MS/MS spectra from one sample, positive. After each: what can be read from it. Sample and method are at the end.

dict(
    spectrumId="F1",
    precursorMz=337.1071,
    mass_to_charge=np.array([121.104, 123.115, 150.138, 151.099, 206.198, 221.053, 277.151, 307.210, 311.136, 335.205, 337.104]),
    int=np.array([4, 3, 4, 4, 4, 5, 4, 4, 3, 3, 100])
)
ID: Best ion formula, uncertain: C18H18NaO5+. Another ion of the same compound would help confirm this. Retention 499 s.

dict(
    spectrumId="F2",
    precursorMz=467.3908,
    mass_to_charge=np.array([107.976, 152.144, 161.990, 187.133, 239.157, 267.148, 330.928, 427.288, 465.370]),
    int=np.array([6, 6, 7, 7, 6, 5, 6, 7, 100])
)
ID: Best ion formula, uncertain: C28H52NO4+. What was isolated is the M+1 isotope of that ion. Retention 528 s.

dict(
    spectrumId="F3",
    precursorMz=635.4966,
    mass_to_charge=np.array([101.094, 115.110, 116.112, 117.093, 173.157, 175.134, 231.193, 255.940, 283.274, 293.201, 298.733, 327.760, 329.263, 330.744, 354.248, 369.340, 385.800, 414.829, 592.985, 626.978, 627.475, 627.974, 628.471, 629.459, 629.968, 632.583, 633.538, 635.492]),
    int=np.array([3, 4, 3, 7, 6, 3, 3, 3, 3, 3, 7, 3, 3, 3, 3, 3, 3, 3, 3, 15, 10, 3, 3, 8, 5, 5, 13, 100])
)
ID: Best ion formula, uncertain: C37H67N2O6+. Another ion of the same compound would help confirm this. Retention 540 s.

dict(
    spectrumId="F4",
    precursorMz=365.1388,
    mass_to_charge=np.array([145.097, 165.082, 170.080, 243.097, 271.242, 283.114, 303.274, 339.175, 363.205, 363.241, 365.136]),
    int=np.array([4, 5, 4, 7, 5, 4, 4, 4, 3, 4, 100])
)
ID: Best ion formula, uncertain: C20H22NaO5+. This scan alone may not settle the call. Retention 548 s.

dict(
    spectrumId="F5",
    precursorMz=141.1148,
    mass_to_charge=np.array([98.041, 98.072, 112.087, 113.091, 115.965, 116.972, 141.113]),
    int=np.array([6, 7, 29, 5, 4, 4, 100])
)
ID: Peaks explained: 112.087 C5H10N3+, 98.072 C4H8N3+. C6H13N4+; most likely C6H12N4 as [M+H]+. No structure assigned. Retention 551 s.
Structure candidates for C6H12N4 [M+H]+, most likely first: Methenamine, C1N2CN3CN1CN(C2)C3, p=0.26; 1,3,5,7-tetrazatricyclo[5.1.1.13,5]decane, C1N2CN1CN1CN(C1)C2, p=0.15; 1,3,5-triazatricyclo[3.3.1.03,7]nonan-7-amine, NC12CN3CN(CN1C3)C2, p=0.05; none of these, p=0.54

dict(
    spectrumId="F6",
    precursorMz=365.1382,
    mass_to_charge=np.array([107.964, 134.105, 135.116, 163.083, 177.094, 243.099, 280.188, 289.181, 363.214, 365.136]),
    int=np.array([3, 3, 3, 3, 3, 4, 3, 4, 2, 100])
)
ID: Best ion formula, uncertain: C20H22NaO5+. Another ion of the same compound would help confirm this. Retention 585 s.

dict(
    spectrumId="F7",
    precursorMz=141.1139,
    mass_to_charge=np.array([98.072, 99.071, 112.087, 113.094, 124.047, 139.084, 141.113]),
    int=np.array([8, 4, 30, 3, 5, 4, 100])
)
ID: Fragments: 112.087 C5H10N3+, 98.072 C4H8N3+. Best ion formula, uncertain: C6H13N4+. Retention 587 s.
Structure candidates for C6H12N4 [M+H]+, most likely first: Methenamine, C1N2CN3CN1CN(C2)C3, p=0.11; 1,3,5,7-tetrazatricyclo[5.1.1.13,5]decane, C1N2CN1CN1CN(C1)C2, p=0.05; none of these, p=0.84

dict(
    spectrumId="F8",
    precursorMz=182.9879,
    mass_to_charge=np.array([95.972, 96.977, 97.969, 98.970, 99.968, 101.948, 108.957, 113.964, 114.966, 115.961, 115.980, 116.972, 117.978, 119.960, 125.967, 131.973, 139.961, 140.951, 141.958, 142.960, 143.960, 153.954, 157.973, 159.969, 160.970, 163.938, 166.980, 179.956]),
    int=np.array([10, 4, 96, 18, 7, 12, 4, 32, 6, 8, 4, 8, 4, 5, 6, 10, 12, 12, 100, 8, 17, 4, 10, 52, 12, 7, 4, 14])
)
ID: Reads as inorganic or metal-containing ion. Retention 598 s.

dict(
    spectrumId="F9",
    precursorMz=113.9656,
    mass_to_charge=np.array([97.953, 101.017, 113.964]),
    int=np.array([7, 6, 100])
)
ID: Reads as inorganic or metal-containing ion. This scan alone may not settle the call. Retention 600 s.

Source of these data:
Species: Homo sapiens
Acquired on: maXis
Material: skin swab
Study: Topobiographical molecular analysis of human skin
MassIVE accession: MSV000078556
